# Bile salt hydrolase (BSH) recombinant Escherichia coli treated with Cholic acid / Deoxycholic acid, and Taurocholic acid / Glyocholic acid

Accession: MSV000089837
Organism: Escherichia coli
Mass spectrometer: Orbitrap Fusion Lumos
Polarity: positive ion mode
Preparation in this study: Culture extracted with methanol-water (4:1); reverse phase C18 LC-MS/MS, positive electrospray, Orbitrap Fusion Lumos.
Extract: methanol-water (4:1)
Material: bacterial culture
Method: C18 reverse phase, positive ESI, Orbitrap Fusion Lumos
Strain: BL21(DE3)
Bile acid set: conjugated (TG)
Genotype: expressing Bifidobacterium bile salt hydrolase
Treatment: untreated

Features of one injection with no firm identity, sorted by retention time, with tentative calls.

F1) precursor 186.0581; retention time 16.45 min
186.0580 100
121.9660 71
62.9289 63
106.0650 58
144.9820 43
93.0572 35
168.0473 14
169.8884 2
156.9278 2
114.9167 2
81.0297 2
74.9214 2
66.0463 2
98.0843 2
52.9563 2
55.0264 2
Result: Likely metal adduct ion. Estimated probability 0.51.

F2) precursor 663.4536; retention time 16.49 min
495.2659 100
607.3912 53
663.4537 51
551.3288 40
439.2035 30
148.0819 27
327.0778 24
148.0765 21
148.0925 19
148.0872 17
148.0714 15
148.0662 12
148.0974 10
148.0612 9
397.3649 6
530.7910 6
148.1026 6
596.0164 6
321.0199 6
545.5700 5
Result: Likely formula C42H63O4P ([M+H]+, ion C42H64O4P+). A better scan would help confirm this. Estimated probability 0.76.
Structure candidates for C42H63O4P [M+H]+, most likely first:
30% Tris(2,4-di-tert-butylphenyl)phosphate, CC(C)(C)c1ccc(OP(=O)(Oc2ccc(C(C)(C)C)cc2C(C)(C)C)Oc2ccc(C(C)(C)C)cc2C(C)(C)C)c(C(C)(C)C)c1
70% none of these
Peak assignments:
327.0778 C18H16O4P+
439.2035 C26H32O4P+
495.2659 C30H40O4P+
551.3288 C34H48O4P+
607.3912 C38H56O4P+ loss of C4H8
663.4537 C42H64O4P+ (precursor)

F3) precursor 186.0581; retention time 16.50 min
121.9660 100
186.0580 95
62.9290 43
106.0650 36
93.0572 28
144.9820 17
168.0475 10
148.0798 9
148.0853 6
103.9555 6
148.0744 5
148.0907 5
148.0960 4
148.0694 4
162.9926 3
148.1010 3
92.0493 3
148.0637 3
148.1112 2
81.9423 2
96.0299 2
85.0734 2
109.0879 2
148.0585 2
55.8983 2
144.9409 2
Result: Likely metal adduct ion. Estimated probability 0.51.

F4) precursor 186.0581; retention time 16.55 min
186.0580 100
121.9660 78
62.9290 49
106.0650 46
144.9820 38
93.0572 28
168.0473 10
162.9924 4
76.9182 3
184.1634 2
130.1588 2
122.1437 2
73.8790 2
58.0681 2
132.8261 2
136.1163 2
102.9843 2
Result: Likely metal adduct ion. Estimated probability 0.51.

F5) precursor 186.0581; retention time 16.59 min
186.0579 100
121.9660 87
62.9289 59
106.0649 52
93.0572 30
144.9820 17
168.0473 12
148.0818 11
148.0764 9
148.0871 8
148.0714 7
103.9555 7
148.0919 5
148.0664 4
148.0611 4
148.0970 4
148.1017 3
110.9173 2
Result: Likely metal adduct ion. Estimated probability 0.51.

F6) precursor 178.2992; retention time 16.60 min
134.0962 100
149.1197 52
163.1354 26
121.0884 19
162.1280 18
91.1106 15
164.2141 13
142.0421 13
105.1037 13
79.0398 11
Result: No formula scored well. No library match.

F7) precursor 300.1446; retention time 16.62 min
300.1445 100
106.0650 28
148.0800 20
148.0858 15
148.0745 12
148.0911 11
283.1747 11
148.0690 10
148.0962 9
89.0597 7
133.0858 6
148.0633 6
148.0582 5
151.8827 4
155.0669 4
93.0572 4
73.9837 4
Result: Low-mass fragments fit 133.0858 C6H13O3+, 106.0650 C7H8N+, 89.0597 C4H9O2+. Possible markers: 133.0858 (polyethylene glycol unit), 89.0597 (polyethylene glycol unit). No formula scored well. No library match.

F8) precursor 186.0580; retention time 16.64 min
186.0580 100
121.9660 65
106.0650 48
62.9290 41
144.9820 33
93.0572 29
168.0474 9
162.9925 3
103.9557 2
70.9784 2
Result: Likely metal adduct ion. Estimated probability 0.51.

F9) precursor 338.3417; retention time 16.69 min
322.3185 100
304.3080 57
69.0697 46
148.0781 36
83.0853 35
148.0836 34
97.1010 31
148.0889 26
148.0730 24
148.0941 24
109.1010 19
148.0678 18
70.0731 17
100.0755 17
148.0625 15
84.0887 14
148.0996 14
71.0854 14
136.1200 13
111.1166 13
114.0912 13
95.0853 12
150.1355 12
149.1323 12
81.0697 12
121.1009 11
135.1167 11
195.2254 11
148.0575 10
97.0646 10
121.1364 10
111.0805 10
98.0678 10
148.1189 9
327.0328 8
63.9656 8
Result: Ion formula C22H44NO+; adduct and structure open. A better scan would help confirm this. Much of the strong signal is not assigned to this ion.

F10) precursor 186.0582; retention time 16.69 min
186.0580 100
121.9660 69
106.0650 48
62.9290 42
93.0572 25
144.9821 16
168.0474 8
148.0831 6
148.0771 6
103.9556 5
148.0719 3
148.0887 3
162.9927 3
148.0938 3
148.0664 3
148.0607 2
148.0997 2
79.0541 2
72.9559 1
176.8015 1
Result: Likely metal adduct ion. Estimated probability 0.51.

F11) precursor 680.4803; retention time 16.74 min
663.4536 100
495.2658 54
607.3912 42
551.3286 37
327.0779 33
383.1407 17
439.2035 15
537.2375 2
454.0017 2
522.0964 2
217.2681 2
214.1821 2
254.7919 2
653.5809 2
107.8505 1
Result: Likely Tris(2,4-di-tert-butylphenyl)phosphate, CC(C)(C)c1ccc(OP(=O)(Oc2ccc(C(C)(C)C)cc2C(C)(C)C)Oc2ccc(C(C)(C)C)cc2C(C)(C)C)c(C(C)(C)C)c1 (C42H63O4P, [M+NH4]+). Class: Organic phosphoric acids and derivatives. Estimated probability 0.72.
Structure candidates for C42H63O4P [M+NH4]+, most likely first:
72% Tris(2,4-di-tert-butylphenyl)phosphate, CC(C)(C)c1ccc(OP(=O)(Oc2ccc(C(C)(C)C)cc2C(C)(C)C)Oc2ccc(C(C)(C)C)cc2C(C)(C)C)c(C(C)(C)C)c1
4% tris(3,5-ditert-butylphenyl) phosphate, CC(C)(C)c1cc(OP(=O)(Oc2cc(C(C)(C)C)cc(C(C)(C)C)c2)Oc2cc(C(C)(C)C)cc(C(C)(C)C)c2)cc(C(C)(C)C)c1
24% none of these
Peak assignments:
327.0779 C18H16O4P+
383.1407 C22H24O4P+
439.2035 C26H32O4P+
495.2658 C30H40O4P+
551.3286 C34H48O4P+
607.3912 C38H56O4P+ loss of C4H11N
663.4536 C42H64O4P+ loss of NH3

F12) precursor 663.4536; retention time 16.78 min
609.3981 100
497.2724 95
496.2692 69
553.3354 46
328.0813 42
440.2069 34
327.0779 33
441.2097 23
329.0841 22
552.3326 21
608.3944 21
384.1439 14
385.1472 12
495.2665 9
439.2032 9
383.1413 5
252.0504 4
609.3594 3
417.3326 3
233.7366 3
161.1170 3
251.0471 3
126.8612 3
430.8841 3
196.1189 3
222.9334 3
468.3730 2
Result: Likely formula C42H63O4P ([M+H]+, ion C42H64O4P+). Much of the strong signal is not assigned to this ion.

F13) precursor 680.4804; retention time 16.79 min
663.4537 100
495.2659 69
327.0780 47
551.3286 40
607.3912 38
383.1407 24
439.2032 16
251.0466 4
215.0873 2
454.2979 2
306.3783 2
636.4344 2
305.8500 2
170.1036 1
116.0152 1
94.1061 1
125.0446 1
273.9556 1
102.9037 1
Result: Likely Tris(2,4-di-tert-butylphenyl)phosphate, CC(C)(C)c1ccc(OP(=O)(Oc2ccc(C(C)(C)C)cc2C(C)(C)C)Oc2ccc(C(C)(C)C)cc2C(C)(C)C)c(C(C)(C)C)c1 (C42H63O4P, [M+NH4]+). Class: Organic phosphoric acids and derivatives. Estimated probability 0.71.
Structure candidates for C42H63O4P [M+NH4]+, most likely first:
71% Tris(2,4-di-tert-butylphenyl)phosphate, CC(C)(C)c1ccc(OP(=O)(Oc2ccc(C(C)(C)C)cc2C(C)(C)C)Oc2ccc(C(C)(C)C)cc2C(C)(C)C)c(C(C)(C)C)c1
4% tris(3,5-ditert-butylphenyl) phosphate, CC(C)(C)c1cc(OP(=O)(Oc2cc(C(C)(C)C)cc(C(C)(C)C)c2)Oc2cc(C(C)(C)C)cc(C(C)(C)C)c2)cc(C(C)(C)C)c1
25% none of these
Peak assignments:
327.0780 C18H16O4P+
383.1407 C22H24O4P+
439.2032 C26H32O4P+
495.2659 C30H40O4P+
551.3286 C34H48O4P+
607.3912 C38H56O4P+ loss of C4H11N
663.4537 C42H64O4P+ loss of NH3

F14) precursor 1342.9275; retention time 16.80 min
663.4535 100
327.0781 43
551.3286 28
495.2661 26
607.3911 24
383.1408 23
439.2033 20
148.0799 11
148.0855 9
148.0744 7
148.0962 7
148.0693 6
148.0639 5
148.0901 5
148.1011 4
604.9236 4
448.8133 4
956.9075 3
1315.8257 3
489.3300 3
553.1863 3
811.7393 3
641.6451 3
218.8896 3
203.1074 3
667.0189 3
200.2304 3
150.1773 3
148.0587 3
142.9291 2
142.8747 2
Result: Best ion formula, uncertain: C84H130NO8P2+. This ion alone may not settle the call. Much of the strong signal is not assigned to this ion.

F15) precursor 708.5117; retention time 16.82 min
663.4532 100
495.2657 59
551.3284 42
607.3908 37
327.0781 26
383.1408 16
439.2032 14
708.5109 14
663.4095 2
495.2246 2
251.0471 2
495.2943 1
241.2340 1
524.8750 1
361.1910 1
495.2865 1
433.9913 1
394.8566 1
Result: Neutral losses: C2H7N to 663.4532. Ranked ion formulas (unconfirmed): C44H71NO4P+ (score 0.21, explains 81%). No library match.

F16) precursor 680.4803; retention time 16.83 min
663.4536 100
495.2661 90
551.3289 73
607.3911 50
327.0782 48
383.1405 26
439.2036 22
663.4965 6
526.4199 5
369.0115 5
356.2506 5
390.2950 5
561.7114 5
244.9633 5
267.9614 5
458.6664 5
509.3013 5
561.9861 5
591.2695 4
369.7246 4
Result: Tentatively Tris(2,4-di-tert-butylphenyl)phosphate, CC(C)(C)c1ccc(OP(=O)(Oc2ccc(C(C)(C)C)cc2C(C)(C)C)Oc2ccc(C(C)(C)C)cc2C(C)(C)C)c(C(C)(C)C)c1 (C42H63O4P, [M+NH4]+). Class: Organic phosphoric acids and derivatives. Estimated probability 0.70.
Structure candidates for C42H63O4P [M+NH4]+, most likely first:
70% Tris(2,4-di-tert-butylphenyl)phosphate, CC(C)(C)c1ccc(OP(=O)(Oc2ccc(C(C)(C)C)cc2C(C)(C)C)Oc2ccc(C(C)(C)C)cc2C(C)(C)C)c(C(C)(C)C)c1
4% tris(3,5-ditert-butylphenyl) phosphate, CC(C)(C)c1cc(OP(=O)(Oc2cc(C(C)(C)C)cc(C(C)(C)C)c2)Oc2cc(C(C)(C)C)cc(C(C)(C)C)c2)cc(C(C)(C)C)c1
26% none of these
Peak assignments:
327.0782 C18H16O4P+
383.1405 C22H24O4P+
439.2036 C26H32O4P+
495.2661 C30H40O4P+
551.3289 C34H48O4P+
607.3911 C38H56O4P+ loss of C4H11N
663.4536 C42H64O4P+ loss of NH3
